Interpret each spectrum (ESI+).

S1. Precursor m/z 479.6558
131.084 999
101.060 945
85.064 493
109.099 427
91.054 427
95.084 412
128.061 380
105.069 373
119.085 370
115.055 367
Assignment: By mass alone: 119.085 C9H11+, 101.060 C5H9O2+, 91.054 C7H7+. Eluted at 677 s.

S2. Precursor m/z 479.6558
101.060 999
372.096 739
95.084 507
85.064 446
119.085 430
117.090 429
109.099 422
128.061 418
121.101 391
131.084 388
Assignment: By mass alone: 121.101 C9H13+, 119.085 C9H11+, 101.060 C5H9O2+. Eluted at 679 s.

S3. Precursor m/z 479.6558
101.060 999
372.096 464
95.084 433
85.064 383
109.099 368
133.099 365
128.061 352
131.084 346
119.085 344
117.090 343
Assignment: By mass alone: 119.085 C9H11+, 101.060 C5H9O2+. Eluted at 679 s.

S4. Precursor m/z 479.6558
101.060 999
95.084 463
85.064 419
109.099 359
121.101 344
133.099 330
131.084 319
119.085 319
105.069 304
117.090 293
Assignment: By mass alone: 121.101 C9H13+, 119.085 C9H11+, 101.060 C5H9O2+. Eluted at 678 s.

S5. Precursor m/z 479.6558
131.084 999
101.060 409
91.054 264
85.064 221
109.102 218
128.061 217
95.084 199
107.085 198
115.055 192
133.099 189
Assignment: By mass alone: 107.085 C8H11+, 101.060 C5H9O2+, 91.054 C7H7+. Eluted at 677 s.

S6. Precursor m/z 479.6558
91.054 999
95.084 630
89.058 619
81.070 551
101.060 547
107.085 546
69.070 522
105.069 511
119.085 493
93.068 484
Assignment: By mass alone: 119.085 C9H11+, 107.085 C8H11+, 101.060 C5H9O2+, 91.054 C7H7+, 69.070 C5H9+. Eluted at 677 s.

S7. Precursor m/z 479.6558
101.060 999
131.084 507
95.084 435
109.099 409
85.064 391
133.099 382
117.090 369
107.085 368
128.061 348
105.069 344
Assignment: By mass alone: 107.085 C8H11+, 101.060 C5H9O2+. Eluted at 678 s.

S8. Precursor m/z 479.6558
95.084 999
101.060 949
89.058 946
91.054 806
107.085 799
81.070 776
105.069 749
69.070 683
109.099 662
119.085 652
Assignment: By mass alone: 119.085 C9H11+, 107.085 C8H11+, 101.060 C5H9O2+, 91.054 C7H7+, 69.070 C5H9+. Eluted at 678 s.

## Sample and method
Study organism: Water
Study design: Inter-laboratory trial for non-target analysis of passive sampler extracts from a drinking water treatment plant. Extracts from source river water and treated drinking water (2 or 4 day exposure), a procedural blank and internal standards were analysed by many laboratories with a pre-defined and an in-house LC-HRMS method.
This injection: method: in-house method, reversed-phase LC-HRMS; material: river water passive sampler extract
